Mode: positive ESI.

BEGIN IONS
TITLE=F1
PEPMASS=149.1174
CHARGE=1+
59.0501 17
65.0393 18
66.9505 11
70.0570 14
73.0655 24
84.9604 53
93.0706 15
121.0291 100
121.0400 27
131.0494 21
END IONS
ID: Ion formula probably C7H17O3+. This spectrum alone may not be enough to confirm it. Retention time: 3 s.

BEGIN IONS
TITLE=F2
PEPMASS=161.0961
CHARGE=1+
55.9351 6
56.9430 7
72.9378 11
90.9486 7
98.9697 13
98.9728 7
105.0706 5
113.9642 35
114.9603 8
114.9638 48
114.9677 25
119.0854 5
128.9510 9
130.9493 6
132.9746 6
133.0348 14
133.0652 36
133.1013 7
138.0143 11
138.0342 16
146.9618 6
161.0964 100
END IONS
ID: Ion formula probably C11H13O+. This spectrum alone may not be enough to confirm it. Much of the strong signal is not assigned to this ion. Retention time: 10 s.

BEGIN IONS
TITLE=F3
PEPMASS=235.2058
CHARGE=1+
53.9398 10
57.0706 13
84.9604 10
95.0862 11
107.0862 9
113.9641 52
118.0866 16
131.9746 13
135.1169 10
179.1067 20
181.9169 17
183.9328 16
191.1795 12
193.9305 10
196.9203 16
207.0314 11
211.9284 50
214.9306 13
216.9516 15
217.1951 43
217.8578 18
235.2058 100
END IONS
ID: Ion formula probably C16H27O+. Retention time: 30 s.

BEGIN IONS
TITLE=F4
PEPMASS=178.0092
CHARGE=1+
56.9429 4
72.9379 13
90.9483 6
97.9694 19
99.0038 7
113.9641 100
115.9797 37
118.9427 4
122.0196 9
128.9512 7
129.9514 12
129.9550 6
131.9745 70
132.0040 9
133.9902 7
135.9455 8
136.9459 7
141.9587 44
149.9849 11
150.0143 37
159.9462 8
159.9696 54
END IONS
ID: Likely inorganic or metal-containing ion. Estimated probability 0.80. Retention time: 103 s.

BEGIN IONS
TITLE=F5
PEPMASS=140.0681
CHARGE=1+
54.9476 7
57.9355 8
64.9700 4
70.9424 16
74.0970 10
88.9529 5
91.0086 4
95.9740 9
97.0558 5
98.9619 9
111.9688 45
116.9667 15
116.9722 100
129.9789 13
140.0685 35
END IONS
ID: Likely inorganic or metal-containing ion. Estimated probability 0.80. Retention time: 117 s.

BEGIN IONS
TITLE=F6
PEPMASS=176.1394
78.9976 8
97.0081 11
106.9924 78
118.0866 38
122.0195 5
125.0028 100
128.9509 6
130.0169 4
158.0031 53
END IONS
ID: Ion formula probably C7H18N3O2+. This ion alone may not settle the call. Much of the strong signal is not assigned to this ion. Retention time: 174 s.

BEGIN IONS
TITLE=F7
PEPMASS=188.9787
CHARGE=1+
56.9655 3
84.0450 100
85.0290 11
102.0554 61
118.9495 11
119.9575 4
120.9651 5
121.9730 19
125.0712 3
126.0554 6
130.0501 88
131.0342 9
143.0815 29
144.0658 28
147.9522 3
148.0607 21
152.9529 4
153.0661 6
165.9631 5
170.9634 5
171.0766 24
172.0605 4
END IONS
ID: No confident formula. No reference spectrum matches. Retention time: 209 s.

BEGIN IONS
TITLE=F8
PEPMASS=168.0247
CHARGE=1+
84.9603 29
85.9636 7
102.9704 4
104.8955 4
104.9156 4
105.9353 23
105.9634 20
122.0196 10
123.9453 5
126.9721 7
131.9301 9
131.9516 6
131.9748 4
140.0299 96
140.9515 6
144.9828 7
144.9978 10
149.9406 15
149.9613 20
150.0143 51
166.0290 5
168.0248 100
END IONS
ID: Ion formula probably C4H11NO2PS+. Estimated probability 0.68. Retention time: 218 s.

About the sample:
MS platform: Q Exactive
Run type: blank
Method: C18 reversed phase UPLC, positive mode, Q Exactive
Project: Massive Cotton pos gutcontent faeces
Repository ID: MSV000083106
